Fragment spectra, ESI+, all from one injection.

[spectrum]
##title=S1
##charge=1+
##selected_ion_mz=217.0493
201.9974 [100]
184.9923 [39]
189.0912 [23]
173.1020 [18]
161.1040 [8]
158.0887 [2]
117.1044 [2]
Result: Ion formula C12H9O4+; adduct and structure open. A better scan would help confirm this. Much of the strong signal is not assigned to this ion. RT = 4074 s Collision energy 35.

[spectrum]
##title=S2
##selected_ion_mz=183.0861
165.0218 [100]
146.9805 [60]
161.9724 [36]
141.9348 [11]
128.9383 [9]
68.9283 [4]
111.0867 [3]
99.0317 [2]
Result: Ion formula probably C6H15O6+. Much of the strong signal is not assigned to this ion. RT = 3994 s Collision energy 35.

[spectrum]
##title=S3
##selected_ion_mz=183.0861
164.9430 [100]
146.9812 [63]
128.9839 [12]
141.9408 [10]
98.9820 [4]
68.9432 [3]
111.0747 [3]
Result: Ion formula probably C6H15O6+. Much of the strong signal is not assigned to this ion. RT = 3887 s Collision energy 35.

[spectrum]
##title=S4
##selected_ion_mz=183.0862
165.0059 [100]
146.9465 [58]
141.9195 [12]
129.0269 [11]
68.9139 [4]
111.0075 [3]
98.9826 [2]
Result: Ion formula probably C6H15O6+. Much of the strong signal is not assigned to this ion. RT = 4108 s Collision energy 35.

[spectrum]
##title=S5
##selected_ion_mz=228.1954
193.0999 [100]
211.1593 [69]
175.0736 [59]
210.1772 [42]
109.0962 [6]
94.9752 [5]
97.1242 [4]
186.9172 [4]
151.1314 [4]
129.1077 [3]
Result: Ion formula probably C13H26NO2+. A better scan would help confirm this. Much of the strong signal is not assigned to this ion. RT = 4209 s Collision energy 35.

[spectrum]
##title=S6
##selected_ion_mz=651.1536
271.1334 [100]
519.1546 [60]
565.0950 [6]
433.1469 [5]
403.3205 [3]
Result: Tentative formulas, best first: C22H36O20P+ 0.54. The first would be C22H35O20P as [M+H]+. Assuming C22H36O20P+: assigned ions: 565.0950 C21H26O16P+, 519.1546 C18H31O17+, 433.1469 C15H30O12P+, 271.1334 C17H19O3+. RT = 4315 s Collision energy 35.

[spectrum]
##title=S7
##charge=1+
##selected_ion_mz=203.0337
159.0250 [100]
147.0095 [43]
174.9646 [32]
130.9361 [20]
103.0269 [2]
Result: Ion formula probably C11H7O4+. May be an in-source fragment. Much of the strong signal is not assigned to this ion. RT = 4527 s Collision energy 35.

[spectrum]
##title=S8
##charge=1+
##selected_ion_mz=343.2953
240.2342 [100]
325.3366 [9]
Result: Ion formula probably C19H39N2O3+. RT = 3932 s Collision energy 35.

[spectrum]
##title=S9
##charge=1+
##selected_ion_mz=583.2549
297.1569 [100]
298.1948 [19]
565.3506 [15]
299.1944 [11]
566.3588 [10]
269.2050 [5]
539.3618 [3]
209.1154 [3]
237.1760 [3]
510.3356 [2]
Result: Ion formula probably C33H35N4O6+. Confidence 0.53. RT = 4108 s Collision energy 35.

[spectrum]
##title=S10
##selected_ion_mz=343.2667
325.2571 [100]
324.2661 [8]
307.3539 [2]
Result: Neutral losses: H2O to 325.2571. Tentative formulas, best first: C20H39O2S+ 0.10. RT = 4455 s Collision energy 35.

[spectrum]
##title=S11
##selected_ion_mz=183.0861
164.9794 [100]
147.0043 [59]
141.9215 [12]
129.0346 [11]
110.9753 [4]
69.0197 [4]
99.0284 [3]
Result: Reads as inorganic or metal-containing ion. A better scan would help confirm this. Confidence 0.78. RT = 4078 s Collision energy 35.

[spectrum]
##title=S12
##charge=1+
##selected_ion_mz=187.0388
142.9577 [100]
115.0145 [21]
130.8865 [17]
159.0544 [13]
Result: Reads as inorganic or metal-containing ion. Confidence 0.65. RT = 3985 s Collision energy 35.

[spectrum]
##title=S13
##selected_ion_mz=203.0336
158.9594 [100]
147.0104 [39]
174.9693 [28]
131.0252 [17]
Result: Reads as inorganic or metal-containing ion. Confidence 0.65. RT = 4504 s Collision energy 35.

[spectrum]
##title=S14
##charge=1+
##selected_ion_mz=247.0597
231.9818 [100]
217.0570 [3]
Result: Ion formula C13H11O5+; adduct and structure open. A better scan would help confirm this. Much of the strong signal is not assigned to this ion. RT = 4280 s Collision energy 35.

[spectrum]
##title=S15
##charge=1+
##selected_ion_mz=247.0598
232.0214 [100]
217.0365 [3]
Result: Ion formula C13H11O5+; adduct and structure open. A better scan would help confirm this. Much of the strong signal is not assigned to this ion. RT = 4283 s Collision energy 35.

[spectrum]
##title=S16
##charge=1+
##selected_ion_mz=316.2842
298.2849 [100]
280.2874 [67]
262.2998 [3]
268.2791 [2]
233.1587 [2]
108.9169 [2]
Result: Ion formula probably C18H38NO3+. A better scan would help confirm this. Much of the strong signal is not assigned to this ion. RT = 3877 s Collision energy 35.

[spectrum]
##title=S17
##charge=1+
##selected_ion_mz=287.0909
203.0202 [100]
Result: Ion formula probably C16H15O5+. A better scan would help confirm this. Much of the strong signal is not assigned to this ion. RT = 4519 s Collision energy 35.

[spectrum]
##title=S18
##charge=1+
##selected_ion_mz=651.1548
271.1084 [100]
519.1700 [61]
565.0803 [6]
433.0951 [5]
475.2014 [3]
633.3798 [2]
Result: Ion formula C29H31O17+; adduct and structure open. A better scan would help confirm this. Much of the strong signal is not assigned to this ion. RT = 3738 s Collision energy 35.

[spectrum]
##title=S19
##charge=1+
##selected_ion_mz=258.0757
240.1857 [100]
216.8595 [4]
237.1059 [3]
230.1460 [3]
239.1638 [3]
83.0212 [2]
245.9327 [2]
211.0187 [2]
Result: Ion formula C14H12NO4+; adduct and structure open. This ion alone may not settle the call. Much of the strong signal is not assigned to this ion. RT = 4299 s Collision energy 35.

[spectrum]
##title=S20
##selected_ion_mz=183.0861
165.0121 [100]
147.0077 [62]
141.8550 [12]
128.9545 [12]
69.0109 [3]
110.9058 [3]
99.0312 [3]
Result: Ion formula probably C6H15O6+. Much of the strong signal is not assigned to this ion. RT = 4205 s Collision energy 35.

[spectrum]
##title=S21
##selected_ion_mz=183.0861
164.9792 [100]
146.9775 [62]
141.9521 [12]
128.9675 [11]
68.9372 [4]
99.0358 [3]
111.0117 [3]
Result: Ion formula probably C6H15O6+. A better scan would help confirm this. Much of the strong signal is not assigned to this ion. RT = 4176 s Collision energy 35.

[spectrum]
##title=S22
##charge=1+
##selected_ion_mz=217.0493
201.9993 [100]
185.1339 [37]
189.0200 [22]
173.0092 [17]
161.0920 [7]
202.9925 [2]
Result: Probably not a sample metabolite as such: iron adduct ion, FeC6H18O3Na+. A better scan would help confirm this. Confidence 0.74. RT = 4054 s Collision energy 35.

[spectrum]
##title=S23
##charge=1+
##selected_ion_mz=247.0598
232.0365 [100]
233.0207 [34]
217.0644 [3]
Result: Tentatively Isopimpinellin, COc1c2ccoc2c(OC)c2oc(=O)ccc12 or a related isomer (C13H10O5, [M+H]+). A better scan would help confirm this. Confidence 0.58. RT = 4266 s Collision energy 35.
Annotated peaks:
- 232.0365: C12H8O5+•
Chance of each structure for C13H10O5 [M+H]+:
- Isopimpinellin, COc1c2ccoc2c(OC)c2oc(=O)ccc12 0.48
- 5,6-dimethoxyfuro[2,3-h]chromen-2-one, COc1c(OC)c2occc2c2oc(=O)ccc12 0.07
- 4,9-dimethoxyfuro[3,2-g]chromen-5-one, COc1c2occc2c(OC)c2c(=O)ccoc12 0.05
- 4,9-dimethoxyfuro[2,3-g]chromen-6-one, COc1c2ccc(=O)oc2c(OC)c2ccoc12 0.04
- 3,4-dimethoxyfuro[3,2-g]chromen-7-one, COc1coc2cc3oc(=O)ccc3c(OC)c12 0.04
- not listed 0.32

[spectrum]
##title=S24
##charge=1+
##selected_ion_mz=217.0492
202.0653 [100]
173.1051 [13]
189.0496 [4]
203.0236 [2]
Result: Ion formula probably C12H9O4+. A better scan would help confirm this. Much of the strong signal is not assigned to this ion. RT = 4290 s Collision energy 35.

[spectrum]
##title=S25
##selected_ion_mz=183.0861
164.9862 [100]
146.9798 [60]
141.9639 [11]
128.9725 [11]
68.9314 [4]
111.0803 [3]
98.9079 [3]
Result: Ion formula probably C6H15O6+. A better scan would help confirm this. Much of the strong signal is not assigned to this ion. RT = 3928 s Collision energy 35.

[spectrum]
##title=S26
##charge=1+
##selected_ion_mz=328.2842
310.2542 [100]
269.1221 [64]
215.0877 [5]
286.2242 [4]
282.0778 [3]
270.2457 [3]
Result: Ion formula probably C19H38NO3+. Much of the strong signal is not assigned to this ion. RT = 4130 s Collision energy 35.

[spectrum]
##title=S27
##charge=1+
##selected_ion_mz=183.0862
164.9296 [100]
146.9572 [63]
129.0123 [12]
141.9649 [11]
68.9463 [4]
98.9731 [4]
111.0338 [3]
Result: Ion formula probably C6H15O6+. Much of the strong signal is not assigned to this ion. RT = 3861 s Collision energy 35.

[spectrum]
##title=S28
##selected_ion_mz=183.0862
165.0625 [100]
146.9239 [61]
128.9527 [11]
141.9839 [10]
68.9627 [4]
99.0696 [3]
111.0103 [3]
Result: Ion formula probably C6H15O6+. Much of the strong signal is not assigned to this ion. RT = 3590 s Collision energy 35.

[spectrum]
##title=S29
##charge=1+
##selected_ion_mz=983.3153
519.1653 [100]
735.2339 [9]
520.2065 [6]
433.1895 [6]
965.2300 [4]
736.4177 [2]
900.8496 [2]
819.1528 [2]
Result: Ion formula probably C46H56NaO22+. Confidence 0.55. RT = 3582 s Collision energy 35.
Annotated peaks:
- 519.1653: C29H27O9+

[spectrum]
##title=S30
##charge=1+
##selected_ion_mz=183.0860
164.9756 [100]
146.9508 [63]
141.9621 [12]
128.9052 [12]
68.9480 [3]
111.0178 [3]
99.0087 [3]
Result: Ion formula probably C6H15O6+. Much of the strong signal is not assigned to this ion. RT = 3969 s Collision energy 35.

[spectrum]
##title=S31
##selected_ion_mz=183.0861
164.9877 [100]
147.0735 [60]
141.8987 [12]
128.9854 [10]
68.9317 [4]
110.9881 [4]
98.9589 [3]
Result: Ion formula probably C6H15O6+. A better scan would help confirm this. Much of the strong signal is not assigned to this ion. RT = 4479 s Collision energy 35.

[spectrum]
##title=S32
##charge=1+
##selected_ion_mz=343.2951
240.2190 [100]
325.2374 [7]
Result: Ion formula probably C19H39N2O3+. A better scan would help confirm this. Confidence 0.88. RT = 3937 s Collision energy 35.

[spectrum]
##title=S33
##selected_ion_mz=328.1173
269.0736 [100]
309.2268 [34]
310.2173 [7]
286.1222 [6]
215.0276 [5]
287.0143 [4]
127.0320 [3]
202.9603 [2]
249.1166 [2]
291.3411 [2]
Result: Ion formula probably C18H18NO5+. This ion alone may not settle the call. Much of the strong signal is not assigned to this ion. RT = 4524 s Collision energy 35.

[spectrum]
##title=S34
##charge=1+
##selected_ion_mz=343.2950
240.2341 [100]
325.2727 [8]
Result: Ion formula probably C19H39N2O3+. A better scan would help confirm this. RT = 3941 s Collision energy 35.

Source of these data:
Listed for the study as a whole: Petroselinum crispum, blank sample
Instrument: LTQ-FT (Thermo Fisher Scientific)
Run details: organism: Petroselinum crispum; tissue: shoot; cultivar: Paramount; treatment: cultivation shelf grown
Project: LC-MS analysis of parsley
